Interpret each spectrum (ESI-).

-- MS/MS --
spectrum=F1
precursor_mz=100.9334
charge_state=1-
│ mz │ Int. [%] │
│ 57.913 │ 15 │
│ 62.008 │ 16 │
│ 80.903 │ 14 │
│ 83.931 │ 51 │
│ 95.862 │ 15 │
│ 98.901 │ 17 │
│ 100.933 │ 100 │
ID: Likely inorganic or metal-containing ion. It comes off at 10.9 min. Energy setting: 35.

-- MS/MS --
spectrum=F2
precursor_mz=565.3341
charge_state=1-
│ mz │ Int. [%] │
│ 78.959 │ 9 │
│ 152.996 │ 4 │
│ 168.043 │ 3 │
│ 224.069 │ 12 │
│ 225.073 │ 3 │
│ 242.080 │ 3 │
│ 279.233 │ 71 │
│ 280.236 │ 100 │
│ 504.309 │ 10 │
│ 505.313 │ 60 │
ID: The ion is C27H51NO9P-. The selected precursor is its M+1 isotope peak. It comes off at 10.9 min. Energy setting: 35.

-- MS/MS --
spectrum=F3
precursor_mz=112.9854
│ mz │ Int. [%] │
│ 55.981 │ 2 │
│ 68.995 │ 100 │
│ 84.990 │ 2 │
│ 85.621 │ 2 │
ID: [M-H]- of C2HF3O2; best candidate, uncertain: Trifluoroacetic acid, O=C(O)C(F)(F)F. Class: Carboxylic acids and derivatives. It comes off at 10.9 min. Energy setting: 35.
Peak assignments: 68.995: CF3- loss of CO2
Chance of each structure for C2HF3O2 [M-H]-: 0.54 Trifluoroacetic acid, O=C(O)C(F)(F)F; 0.46 none of these

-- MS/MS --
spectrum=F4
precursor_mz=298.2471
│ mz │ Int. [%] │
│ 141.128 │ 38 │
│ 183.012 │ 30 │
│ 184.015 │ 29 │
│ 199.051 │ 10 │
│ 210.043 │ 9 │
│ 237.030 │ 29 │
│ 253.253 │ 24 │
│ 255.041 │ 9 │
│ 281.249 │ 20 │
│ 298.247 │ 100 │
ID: The ion is C18H33O3-. The selected precursor is its M+1 isotope peak. It comes off at 10.9 min. Energy setting: 35.

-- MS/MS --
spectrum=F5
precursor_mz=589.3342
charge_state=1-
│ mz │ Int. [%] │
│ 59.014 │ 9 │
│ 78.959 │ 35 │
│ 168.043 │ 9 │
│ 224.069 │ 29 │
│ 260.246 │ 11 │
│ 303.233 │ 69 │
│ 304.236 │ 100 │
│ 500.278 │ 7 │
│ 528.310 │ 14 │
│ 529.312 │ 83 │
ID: The ion is C29H51NO9P-. The selected precursor is its M+1 isotope peak. It comes off at 10.9 min. Energy setting: 35.

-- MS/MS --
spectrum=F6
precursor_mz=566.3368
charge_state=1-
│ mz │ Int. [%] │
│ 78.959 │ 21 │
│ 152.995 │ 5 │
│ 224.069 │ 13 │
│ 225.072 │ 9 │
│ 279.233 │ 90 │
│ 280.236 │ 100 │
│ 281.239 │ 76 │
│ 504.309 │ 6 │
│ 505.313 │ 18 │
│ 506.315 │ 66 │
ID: Best ion formula, uncertain: C27H51NO9P-. The selected precursor is its M+2 isotope peak. It comes off at 10.9 min. Energy setting: 35.

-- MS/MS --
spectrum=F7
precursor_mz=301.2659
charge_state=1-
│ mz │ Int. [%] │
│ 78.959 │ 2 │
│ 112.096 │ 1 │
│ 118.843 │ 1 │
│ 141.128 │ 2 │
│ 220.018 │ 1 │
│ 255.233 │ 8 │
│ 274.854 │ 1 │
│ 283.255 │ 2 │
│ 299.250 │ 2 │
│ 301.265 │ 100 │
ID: Precursor loses H2O to 283.255. It comes off at 10.9 min. Energy setting: 35.

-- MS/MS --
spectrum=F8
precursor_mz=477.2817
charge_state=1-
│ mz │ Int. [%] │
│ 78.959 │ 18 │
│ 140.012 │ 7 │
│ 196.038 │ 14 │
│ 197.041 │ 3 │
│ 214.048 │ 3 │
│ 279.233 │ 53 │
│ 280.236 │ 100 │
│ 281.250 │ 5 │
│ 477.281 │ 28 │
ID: The ion is C23H43NO7P-. The selected precursor is its M+1 isotope peak. It comes off at 10.9 min. Energy setting: 35.

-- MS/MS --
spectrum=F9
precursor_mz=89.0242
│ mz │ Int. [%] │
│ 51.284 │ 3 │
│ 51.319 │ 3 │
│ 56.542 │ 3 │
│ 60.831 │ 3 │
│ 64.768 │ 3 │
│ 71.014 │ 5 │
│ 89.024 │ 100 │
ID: The ion is C3H5O3-. This scan alone may not settle the call. It comes off at 10.9 min. Energy setting: 35.

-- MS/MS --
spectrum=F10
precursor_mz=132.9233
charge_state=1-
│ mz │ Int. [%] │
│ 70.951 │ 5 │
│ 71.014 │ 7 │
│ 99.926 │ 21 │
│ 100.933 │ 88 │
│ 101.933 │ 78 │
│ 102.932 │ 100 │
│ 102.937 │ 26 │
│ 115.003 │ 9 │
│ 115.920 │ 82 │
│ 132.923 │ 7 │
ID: Likely inorganic or metal-containing ion. It comes off at 10.9 min. Energy setting: 35.

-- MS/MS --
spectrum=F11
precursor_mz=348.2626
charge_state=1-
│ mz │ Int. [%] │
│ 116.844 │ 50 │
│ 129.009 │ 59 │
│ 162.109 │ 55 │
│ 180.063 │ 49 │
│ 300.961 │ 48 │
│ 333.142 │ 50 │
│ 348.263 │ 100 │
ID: The ion is C22H35O3-. The selected precursor is its M+1 isotope peak. It comes off at 11.0 min. Energy setting: 35.

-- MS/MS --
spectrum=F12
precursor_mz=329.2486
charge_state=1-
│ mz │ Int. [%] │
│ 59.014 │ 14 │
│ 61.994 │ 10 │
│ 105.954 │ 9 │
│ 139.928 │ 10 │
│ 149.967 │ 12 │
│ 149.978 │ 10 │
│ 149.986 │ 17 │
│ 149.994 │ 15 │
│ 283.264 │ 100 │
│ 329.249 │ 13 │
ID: Best ion formula, uncertain: C22H33O2-. May be an in-source fragment. Much of the strong signal is not assigned to this ion. It comes off at 11.0 min. Energy setting: 35.

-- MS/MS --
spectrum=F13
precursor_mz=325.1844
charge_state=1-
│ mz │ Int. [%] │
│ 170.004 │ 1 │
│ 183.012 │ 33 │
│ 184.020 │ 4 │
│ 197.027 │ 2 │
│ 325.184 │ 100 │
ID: [M-H]- of C18H30O3S; a weak lead is 4-dodecan-6-ylbenzenesulfonic acid, CCCCCCC(CCCCC)c1ccc(S(=O)(=O)O)cc1 or something close to it. Class: Benzene and substituted derivatives. It comes off at 11.0 min. Energy setting: 35.
Peak assignments: 183.012: C8H7O3S-; 184.020: C8H8O3S-•; 197.027: C9H9O3S-; 325.184: C18H29O3S- (precursor)
Chance of each structure for C18H30O3S [M-H]-: 0.30 4-dodecan-3-ylbenzenesulfonic acid, CCCCCCCCCC(CC)c1ccc(S(=O)(=O)O)cc1; 0.09 4-dodecan-2-ylbenzenesulfonic acid, CCCCCCCCCCC(C)c1ccc(S(=O)(=O)O)cc1; 0.03 4-dodecan-6-ylbenzenesulfonic acid, CCCCCCC(CCCCC)c1ccc(S(=O)(=O)O)cc1; 0.03 4-(4,6,8-trimethylnonan-3-yl)benzenesulfonic acid, CCC(c1ccc(S(=O)(=O)O)cc1)C(C)CC(C)CC(C)C; 0.55 none of these

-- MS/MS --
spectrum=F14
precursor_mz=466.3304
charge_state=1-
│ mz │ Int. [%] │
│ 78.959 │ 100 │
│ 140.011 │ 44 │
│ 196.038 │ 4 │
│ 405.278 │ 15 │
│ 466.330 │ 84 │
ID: Tentatively the lipid LPE O-18:0 (C23H50NO6P, [M-H]-). It comes off at 11.0 min. Energy setting: 35.
Peak assignments: 78.959: O3P-; 140.011: C2H7NO4P-; 405.278: C21H42O5P- loss of C2H7NO; 466.330: C23H49NO6P- (precursor)

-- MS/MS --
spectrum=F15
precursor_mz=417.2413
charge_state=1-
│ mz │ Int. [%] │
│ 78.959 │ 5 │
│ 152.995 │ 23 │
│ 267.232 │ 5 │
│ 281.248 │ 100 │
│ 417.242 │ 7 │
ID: [M-H]- of C21H39O6P; a weak lead is CPA(18:1(9Z)/0:0), CCCCCCCCC=CCCCCCCCC(=O)OCC1COP(=O)(O)O1 or something close to it. It comes off at 11.0 min. Energy setting: 35.
Peak assignments: 78.959: O3P-; 152.995: C3H6O5P-; 267.232: C17H31O2-; 281.248: C18H33O2-; 417.242: C21H38O6P- (precursor)
Chance of each structure for C21H39O6P [M-H]-: 0.66 CPA(18:1(9Z)/0:0), CCCCCCCCC=CCCCCCCCC(=O)OCC1COP(=O)(O)O1; 0.34 none of these

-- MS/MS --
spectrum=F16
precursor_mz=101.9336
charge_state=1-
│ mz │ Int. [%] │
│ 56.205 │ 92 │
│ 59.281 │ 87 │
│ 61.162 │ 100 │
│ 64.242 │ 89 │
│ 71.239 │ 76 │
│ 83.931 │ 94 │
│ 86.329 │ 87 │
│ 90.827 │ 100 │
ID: Likely inorganic or metal-containing ion. This scan alone may not settle the call. It comes off at 11.0 min. Energy setting: 35.

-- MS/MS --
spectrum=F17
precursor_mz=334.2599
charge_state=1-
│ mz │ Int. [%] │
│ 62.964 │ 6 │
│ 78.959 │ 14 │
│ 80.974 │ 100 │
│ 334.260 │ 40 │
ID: Likely formula C18H39O3P ([M-H]-, ion C18H38O3P-). The selected precursor is its M+1 isotope peak. It comes off at 11.0 min. Energy setting: 35.

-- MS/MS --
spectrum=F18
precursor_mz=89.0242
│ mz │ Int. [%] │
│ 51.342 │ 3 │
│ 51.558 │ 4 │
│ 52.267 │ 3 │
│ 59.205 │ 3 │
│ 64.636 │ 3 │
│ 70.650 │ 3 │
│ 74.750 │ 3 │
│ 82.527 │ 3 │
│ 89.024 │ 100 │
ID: Best ion formula, uncertain: C3H5O3-. This scan alone may not settle the call. It comes off at 11.0 min. Energy setting: 35.

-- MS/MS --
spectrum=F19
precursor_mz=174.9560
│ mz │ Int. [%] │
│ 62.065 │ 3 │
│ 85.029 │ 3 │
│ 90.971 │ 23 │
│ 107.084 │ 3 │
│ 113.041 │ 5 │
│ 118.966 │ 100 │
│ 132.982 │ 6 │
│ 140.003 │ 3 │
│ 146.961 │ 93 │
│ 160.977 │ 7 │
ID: Likely calcium adduct ion: CaC3H3O6-. It comes off at 11.0 min. Energy setting: 35.

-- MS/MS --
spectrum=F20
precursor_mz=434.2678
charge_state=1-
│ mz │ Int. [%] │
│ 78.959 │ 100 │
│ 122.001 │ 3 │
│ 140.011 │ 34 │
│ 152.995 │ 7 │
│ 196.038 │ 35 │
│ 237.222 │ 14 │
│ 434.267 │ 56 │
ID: Tentatively the lipid LPE O-16:2 (C21H42NO6P, [M-H]-). It comes off at 11.0 min. Energy setting: 35.
Peak assignments: 78.959: O3P-; 140.011: C2H7NO4P-; 152.995: C3H6O5P-; 196.038: C5H11NO5P-; 237.222: C16H29O-; 434.267: C21H41NO6P- (precursor)

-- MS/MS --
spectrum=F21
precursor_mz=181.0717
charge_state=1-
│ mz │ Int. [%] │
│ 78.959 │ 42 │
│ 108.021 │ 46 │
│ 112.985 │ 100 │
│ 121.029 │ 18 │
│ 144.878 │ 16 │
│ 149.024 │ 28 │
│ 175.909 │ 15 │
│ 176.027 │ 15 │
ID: Best ion formula, uncertain: C6H13O6-. Much of the strong signal is not assigned to this ion. It comes off at 11.0 min. Energy setting: 35.

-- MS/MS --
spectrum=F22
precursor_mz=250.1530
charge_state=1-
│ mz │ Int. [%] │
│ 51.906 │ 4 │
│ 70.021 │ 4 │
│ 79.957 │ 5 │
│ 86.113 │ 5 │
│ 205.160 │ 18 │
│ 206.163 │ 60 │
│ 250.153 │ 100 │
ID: The ion is C15H21O3-. The selected precursor is its M+1 isotope peak. It comes off at 11.0 min. Energy setting: 35.

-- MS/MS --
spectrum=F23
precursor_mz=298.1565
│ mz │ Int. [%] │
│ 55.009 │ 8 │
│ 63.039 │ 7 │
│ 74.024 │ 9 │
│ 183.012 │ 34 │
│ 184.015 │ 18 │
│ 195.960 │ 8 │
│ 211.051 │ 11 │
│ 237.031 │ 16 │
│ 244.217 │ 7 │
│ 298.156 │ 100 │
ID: The ion is C16H25O3S-. The selected precursor is its M+1 isotope peak. It comes off at 11.1 min. Energy setting: 35.

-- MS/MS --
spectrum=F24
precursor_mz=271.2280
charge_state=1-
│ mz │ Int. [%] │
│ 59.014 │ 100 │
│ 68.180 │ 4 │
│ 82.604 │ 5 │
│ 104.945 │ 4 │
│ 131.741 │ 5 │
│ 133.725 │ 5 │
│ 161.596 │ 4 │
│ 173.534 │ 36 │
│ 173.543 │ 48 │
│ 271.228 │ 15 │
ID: The ion is C16H31O3-. Class: Fatty Acyls. This scan alone may not settle the call. It comes off at 11.1 min. Energy setting: 35.
Peak assignments: 59.014: C2H3O2-; 271.228: C16H31O3- (precursor)

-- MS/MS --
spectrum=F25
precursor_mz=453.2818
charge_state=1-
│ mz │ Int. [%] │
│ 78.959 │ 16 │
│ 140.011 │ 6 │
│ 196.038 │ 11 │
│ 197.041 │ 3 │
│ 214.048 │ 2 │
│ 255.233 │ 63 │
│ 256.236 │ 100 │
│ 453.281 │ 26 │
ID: The ion is C21H43NO7P-. The selected precursor is its M+1 isotope peak. It comes off at 11.1 min. Energy setting: 35.

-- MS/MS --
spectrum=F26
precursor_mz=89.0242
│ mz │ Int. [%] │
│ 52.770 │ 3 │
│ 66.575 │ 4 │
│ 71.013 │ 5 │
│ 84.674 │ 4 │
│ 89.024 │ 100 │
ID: The ion is C3H5O3-. This scan alone may not settle the call. It comes off at 11.1 min. Energy setting: 35.

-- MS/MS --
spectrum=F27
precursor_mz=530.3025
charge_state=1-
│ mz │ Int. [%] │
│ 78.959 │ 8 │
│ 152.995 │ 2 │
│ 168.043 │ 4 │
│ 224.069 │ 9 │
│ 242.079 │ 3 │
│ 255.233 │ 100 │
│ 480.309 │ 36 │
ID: Likely the lipid LPC 16:0 (C24H50NO7P, [M+Cl]-). It comes off at 11.1 min. Energy setting: 35.
Peak assignments: 255.233: C16H31O2-

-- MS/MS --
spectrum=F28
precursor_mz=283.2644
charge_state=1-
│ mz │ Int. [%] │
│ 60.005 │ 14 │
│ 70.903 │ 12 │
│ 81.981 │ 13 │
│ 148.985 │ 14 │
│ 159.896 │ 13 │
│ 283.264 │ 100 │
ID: Best ion formula, uncertain: C18H35O2-. May be an in-source fragment. It comes off at 11.1 min. Energy setting: 35.

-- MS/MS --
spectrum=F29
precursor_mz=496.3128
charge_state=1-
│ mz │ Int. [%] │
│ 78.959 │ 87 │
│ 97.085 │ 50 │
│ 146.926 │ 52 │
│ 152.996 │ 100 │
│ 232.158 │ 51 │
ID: Best ion formula, uncertain: C24H48O8P-. The selected precursor is its M+1 isotope peak. It comes off at 11.1 min. Energy setting: 35.

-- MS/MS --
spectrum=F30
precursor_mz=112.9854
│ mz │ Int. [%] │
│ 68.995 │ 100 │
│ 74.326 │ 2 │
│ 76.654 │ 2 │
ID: Likely formula C2HF3O2 ([M-H]-, ion C2F3O2-). This scan alone may not settle the call. It comes off at 11.1 min. Energy setting: 35.
Peak assignments: 68.995: CF3- loss of CO2
Chance of each structure for C2HF3O2 [M-H]-: 0.44 Trifluoroacetic acid, O=C(O)C(F)(F)F; 0.12 2,2-difluoro-2-hydroxyacetyl fluoride, O=C(F)C(O)(F)F; 0.03 fluoro 2,2-difluoroacetate, O=C(OF)C(F)F; 0.41 none of these

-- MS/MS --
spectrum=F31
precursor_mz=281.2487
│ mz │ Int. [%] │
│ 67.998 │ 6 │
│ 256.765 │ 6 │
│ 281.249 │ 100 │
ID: Best ion formula, uncertain: C18H33O2-. This scan alone may not settle the call. It comes off at 11.2 min. Energy setting: 35.

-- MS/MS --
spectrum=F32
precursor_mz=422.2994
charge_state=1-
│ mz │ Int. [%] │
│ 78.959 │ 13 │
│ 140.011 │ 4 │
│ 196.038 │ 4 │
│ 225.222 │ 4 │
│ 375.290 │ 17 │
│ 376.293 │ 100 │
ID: The ion is C25H41O5-. The selected precursor is its M+1 isotope peak. It comes off at 11.2 min. Energy setting: 35.

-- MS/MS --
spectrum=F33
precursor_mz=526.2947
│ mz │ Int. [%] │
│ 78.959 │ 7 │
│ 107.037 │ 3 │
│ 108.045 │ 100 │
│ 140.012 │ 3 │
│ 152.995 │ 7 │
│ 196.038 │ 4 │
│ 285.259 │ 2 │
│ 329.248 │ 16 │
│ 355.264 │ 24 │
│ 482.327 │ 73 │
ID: Likely the lipid LPE 22:5 (C27H46NO7P, [M-H]-). The spectrum may be mixed. It comes off at 11.2 min. Energy setting: 35.
Peak assignments: 78.959: O3P-; 108.045: C6H6NO-; 152.995: C3H6O5P-; 196.038: C5H11NO5P-; 329.248: C22H33O2-; 355.264: C24H35O2-

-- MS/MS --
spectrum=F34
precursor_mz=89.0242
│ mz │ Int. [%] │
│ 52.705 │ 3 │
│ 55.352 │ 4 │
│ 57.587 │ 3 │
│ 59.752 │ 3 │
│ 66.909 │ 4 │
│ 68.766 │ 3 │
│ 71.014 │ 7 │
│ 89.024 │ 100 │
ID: The ion is C3H5O3-. This scan alone may not settle the call. It comes off at 11.2 min. Energy setting: 35.

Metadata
Organism or sample type: Homo sapiens
Instrument: Thermo Fusion Tribrid Orbitrap
Sample: material: colon biopsy; treatment: after FMT-AID; clinical group: ulcerative colitis; factor: Post-FMT; chromatography: Reversed phase; ACQUITY UPLC CSH C18 (100 x 1 mm, 1.7 um)
Data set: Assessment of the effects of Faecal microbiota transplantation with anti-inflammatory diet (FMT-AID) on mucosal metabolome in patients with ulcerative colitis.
